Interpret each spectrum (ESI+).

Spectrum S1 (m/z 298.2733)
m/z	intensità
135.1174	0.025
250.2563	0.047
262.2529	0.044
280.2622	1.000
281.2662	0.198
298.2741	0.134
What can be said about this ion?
Tentatively the lipid SPB 18:2;O2 (C18H35NO2, [M+H]+). Estimated probability 0.64. Eluted at 7.4 min.
Assigned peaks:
262.2529 = C18H32N+ loss of 2 H2O
280.2622 = C18H34NO+ loss of H2O
298.2741 = C18H36NO2+ precursor

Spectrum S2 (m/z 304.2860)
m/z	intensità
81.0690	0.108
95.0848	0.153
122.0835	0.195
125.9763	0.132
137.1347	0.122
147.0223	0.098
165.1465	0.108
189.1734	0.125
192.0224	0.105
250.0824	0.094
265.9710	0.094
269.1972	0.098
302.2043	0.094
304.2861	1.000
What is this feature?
Small ions: 95.0848 C7H11+, 81.0690 C6H9+. Eluted at 7.0 min.

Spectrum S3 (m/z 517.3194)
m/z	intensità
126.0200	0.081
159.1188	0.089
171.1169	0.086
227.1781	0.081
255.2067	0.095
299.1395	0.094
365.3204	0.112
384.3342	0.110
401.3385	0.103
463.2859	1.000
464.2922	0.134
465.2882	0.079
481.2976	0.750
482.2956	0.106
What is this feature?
Ion C27H49O7S+, likely [M+H]+ of C27H48O7S; structure open. Likely class: Steroids and steroid derivatives. Estimated probability 0.87. Eluted at 7.3 min.
Assigned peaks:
159.1188 = C9H19S+
171.1169 = C13H15+
227.1781 = C17H23+
365.3204 = C24H45S+
463.2859 = C27H43O4S+ loss of 3 H2O
481.2976 = C27H45O5S+ loss of 2 H2O

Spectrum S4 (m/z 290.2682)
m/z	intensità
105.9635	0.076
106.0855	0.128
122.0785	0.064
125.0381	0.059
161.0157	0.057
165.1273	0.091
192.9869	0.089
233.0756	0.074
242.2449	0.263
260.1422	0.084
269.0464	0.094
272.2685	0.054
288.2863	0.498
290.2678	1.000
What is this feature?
Tentative composition C16H36NO3+. A better scan would help confirm this. Eluted at 6.9 min.

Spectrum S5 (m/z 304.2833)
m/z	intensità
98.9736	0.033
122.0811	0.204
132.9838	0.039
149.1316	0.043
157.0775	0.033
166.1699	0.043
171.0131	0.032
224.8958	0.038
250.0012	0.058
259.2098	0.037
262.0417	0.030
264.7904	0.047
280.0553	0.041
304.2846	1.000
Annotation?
Tentative composition C17H38NO3+. A better scan would help confirm this. Eluted at 7.1 min.

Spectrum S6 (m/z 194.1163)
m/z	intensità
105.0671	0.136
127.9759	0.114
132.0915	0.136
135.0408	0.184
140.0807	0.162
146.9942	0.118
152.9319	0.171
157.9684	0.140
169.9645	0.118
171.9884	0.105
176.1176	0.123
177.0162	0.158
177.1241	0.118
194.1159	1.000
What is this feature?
Composition C11H16NO2+; not identified further. A better scan would help confirm this. Some main peaks are unassigned, so the spectrum may be mixed. Eluted at 6.9 min.

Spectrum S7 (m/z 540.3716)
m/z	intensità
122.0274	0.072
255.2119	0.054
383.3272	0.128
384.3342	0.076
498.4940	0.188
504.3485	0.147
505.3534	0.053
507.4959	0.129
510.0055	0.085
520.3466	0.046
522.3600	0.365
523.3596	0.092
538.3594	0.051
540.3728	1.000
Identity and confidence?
Mass differences fit H2O to 522.3600, 2 H2O to 504.3485. Eluted at 7.0 min.

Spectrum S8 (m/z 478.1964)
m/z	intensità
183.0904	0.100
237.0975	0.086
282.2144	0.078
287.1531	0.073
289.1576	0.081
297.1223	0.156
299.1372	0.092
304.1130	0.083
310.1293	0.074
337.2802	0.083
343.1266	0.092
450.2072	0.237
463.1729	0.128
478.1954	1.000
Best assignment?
Tentative composition C26H28N3O6+. A better scan would help confirm this. Estimated probability 0.88. Eluted at 7.1 min.
Assigned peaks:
183.0904 = C12H11N2+
237.0975 = C12H15NO4+•
287.1531 = C20H19N2+
289.1576 = C21H21O+
297.1223 = C17H17N2O3+
299.1372 = C17H19N2O3+
310.1293 = C18H18N2O3+•
343.1266 = C18H19N2O5+
463.1729 = C25H25N3O6+•
478.1954 = C26H28N3O6+ precursor

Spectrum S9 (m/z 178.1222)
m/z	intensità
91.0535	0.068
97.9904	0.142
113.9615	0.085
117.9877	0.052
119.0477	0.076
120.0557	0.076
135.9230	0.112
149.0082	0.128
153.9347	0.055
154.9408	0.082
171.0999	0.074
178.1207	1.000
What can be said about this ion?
Tentative composition C11H16NO+. Eluted at 6.9 min.

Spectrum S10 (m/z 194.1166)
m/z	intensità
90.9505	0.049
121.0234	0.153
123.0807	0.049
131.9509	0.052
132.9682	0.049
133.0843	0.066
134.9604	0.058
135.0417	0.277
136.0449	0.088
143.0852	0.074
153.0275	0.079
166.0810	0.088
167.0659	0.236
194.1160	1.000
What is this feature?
Tentative composition C11H16NO2+. Eluted at 7.5 min.

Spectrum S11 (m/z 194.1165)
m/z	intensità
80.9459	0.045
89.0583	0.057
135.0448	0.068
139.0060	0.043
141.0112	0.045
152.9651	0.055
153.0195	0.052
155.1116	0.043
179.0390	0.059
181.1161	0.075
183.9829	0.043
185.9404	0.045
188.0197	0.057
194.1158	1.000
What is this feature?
Tentative composition C11H16NO2+. A better scan would help confirm this. Eluted at 7.4 min.

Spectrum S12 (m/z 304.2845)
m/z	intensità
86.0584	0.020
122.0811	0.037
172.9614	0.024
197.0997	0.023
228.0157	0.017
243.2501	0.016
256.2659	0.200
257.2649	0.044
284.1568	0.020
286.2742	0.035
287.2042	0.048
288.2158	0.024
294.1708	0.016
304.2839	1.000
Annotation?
Tentative composition C17H38NO3+. A better scan would help confirm this. Eluted at 7.3 min.

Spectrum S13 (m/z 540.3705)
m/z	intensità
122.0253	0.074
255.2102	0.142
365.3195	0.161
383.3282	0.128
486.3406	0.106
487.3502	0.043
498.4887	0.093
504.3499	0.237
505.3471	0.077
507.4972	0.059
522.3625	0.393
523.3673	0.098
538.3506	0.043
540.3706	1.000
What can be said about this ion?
Ion C30H54NO5S+, likely [M+H]+ of C30H53NO5S; structure open. Eluted at 7.0 min.

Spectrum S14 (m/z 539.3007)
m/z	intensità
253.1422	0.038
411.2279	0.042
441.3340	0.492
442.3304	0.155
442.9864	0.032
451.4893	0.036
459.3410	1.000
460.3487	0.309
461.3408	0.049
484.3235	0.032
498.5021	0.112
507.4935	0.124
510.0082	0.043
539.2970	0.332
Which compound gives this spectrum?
Ion C27H48NaO7S+, likely [M+Na]+ of C27H48O7S; structure open. Likely class: Steroids and steroid derivatives. A better scan would help confirm this. Estimated probability 0.74. Eluted at 7.4 min.
Assigned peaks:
441.3340 = C27H46NaO3+ loss of H2O4S
459.3410 = C27H48NaO4+ loss of SO3
539.2970 = C27H48NaO7S+ precursor

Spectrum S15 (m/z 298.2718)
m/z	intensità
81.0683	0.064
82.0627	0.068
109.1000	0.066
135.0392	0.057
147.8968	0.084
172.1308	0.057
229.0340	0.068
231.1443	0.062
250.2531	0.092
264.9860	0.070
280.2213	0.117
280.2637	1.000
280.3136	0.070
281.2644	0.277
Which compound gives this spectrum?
Ion C18H36NO2+, likely [M+H]+ of C18H35NO2; structure open. Estimated probability 0.76. Eluted at 7.5 min.
Assigned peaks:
81.0683 = C6H9+
109.1000 = C8H13+
250.2531 = C17H32N+ loss of CH4O2
280.2637 = C18H34NO+ loss of H2O

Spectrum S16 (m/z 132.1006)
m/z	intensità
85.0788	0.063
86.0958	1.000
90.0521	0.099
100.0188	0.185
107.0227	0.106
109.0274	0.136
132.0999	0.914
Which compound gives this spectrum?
Tentative composition C6H14NO2+. Estimated probability 0.62. Eluted at 7.0 min.
Assigned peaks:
86.0958 = C5H12N+ loss of CH2O2
132.0999 = C6H14NO2+ precursor

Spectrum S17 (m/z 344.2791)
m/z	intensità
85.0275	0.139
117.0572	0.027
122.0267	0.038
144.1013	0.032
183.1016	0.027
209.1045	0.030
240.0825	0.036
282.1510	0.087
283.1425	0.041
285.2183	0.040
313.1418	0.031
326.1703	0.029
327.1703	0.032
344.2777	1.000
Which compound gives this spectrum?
Tentative composition C19H38NO4+. Eluted at 7.2 min.

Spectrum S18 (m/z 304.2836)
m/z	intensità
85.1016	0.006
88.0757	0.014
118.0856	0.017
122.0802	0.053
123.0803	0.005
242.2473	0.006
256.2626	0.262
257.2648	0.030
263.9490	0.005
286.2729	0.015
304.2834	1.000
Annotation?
[M+H]+ of C17H37NO3; a weak lead is N,N-bis(2-hydroxyethyl)tridecan-1-amine oxide, CCCCCCCCCCCCC[N+]([O-])(CCO)CCO or something close to it. Likely class: Organonitrogen compounds. Estimated probability 0.52. Eluted at 7.3 min.
Assigned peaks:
88.0757 = C4H10NO+
118.0856 = C5H12NO2+
122.0802 = C4H12NO3+
256.2626 = C16H34NO+ loss of CH4O2
286.2729 = C17H36NO2+ loss of H2O
304.2834 = C17H38NO3+ precursor
Possible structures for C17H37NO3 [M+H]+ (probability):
N,N-bis(2-hydroxyethyl)tridecan-1-amine oxide, CCCCCCCCCCCCC[N+]([O-])(CCO)CCO 0.40
other 0.60

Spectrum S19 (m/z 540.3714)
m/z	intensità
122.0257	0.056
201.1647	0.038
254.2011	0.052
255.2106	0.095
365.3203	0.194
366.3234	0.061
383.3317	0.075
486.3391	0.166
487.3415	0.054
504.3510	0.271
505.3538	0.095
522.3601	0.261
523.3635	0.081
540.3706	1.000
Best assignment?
Ion C30H54NO5S+, likely [M+H]+ of C30H53NO5S; structure open. A better scan would help confirm this. Estimated probability 0.85. Eluted at 7.0 min.
Assigned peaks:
122.0257 = C3H8NO2S+
201.1647 = C12H25S+
254.2011 = C19H26+•
383.3317 = C24H47OS+
486.3391 = C30H48NO2S+ loss of 3 H2O
504.3510 = C30H50NO3S+ loss of 2 H2O
522.3601 = C30H52NO4S+ loss of H2O
540.3706 = C30H54NO5S+ precursor

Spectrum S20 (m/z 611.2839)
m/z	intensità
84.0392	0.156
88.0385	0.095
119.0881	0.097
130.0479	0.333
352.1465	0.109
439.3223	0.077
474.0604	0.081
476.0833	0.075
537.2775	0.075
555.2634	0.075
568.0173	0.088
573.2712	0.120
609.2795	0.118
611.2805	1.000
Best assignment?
Small ions: 88.0385 C3H6NO2+. Eluted at 7.4 min.

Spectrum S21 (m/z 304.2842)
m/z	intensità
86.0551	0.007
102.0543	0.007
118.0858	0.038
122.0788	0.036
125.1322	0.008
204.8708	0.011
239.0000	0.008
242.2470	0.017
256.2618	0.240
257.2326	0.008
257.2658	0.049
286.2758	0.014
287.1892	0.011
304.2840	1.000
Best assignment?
Tentative composition C17H38NO3+. A better scan would help confirm this. Estimated probability 0.79. Eluted at 7.3 min.
Assigned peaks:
118.0858 = C5H12NO2+
242.2470 = C15H32NO+ loss of C2H6O2
256.2618 = C16H34NO+ loss of CH4O2
304.2840 = C17H38NO3+ precursor

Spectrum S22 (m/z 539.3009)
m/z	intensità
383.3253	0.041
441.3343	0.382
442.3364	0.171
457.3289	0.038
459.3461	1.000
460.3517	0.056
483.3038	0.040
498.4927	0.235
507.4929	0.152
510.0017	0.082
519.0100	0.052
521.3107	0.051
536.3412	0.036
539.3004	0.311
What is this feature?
Composition C27H48NaO7S+; not identified further. A better scan would help confirm this. Eluted at 7.4 min.

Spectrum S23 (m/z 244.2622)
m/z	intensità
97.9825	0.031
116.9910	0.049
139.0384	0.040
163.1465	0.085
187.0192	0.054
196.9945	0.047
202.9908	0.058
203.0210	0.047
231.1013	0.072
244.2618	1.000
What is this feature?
Tentative composition C15H34NO+. Eluted at 7.1 min.

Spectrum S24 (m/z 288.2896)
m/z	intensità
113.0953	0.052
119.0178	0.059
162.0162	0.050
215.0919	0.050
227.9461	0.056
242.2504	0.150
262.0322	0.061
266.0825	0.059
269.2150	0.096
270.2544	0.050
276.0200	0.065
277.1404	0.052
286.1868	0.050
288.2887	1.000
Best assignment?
Tentative composition C17H38NO2+. Eluted at 6.9 min.

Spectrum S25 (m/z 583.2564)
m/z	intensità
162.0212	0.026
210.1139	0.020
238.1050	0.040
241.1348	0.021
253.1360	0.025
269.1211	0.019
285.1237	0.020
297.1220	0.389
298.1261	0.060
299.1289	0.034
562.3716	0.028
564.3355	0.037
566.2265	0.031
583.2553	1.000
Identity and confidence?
Tentative composition C33H35N4O6+. Estimated probability 0.66. Eluted at 7.0 min.
Assigned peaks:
238.1050 = C12H16NO4+
253.1360 = C9H21N2O6+
269.1211 = C11H17N4O4+
297.1220 = C17H17N2O3+
566.2265 = C33H32N3O6+ loss of NH3
583.2553 = C33H35N4O6+ precursor

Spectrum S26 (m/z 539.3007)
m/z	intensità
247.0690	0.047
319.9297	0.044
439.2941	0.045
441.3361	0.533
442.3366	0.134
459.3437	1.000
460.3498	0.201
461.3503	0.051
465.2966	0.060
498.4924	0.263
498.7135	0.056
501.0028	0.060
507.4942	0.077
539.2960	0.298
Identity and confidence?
Ion C27H48NaO7S+, likely [M+Na]+ of C27H48O7S; structure open. Eluted at 7.3 min.

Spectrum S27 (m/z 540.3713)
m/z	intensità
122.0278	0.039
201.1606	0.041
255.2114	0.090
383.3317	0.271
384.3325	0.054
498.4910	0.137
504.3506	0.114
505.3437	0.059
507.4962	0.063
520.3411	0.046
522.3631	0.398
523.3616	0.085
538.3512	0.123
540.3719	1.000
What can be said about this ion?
Composition C30H54NO5S+; not identified further. A better scan would help confirm this. Eluted at 7.0 min.

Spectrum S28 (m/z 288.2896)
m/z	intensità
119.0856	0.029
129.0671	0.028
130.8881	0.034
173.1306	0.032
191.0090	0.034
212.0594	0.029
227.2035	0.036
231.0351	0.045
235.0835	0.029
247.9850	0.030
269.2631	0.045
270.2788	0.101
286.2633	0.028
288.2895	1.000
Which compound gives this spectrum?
Tentative composition C17H38NO2+. Eluted at 7.2 min.

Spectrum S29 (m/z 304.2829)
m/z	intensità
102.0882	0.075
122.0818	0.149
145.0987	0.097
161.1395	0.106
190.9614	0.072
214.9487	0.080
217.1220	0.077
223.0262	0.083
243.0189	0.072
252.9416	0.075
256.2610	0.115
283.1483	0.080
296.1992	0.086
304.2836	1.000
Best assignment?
Tentative composition C17H38NO3+. A better scan would help confirm this. Eluted at 7.2 min.

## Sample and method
Organism: Mus musculus
Mass spectrometer: maXis
Health: autism spectrum disorder model
Study: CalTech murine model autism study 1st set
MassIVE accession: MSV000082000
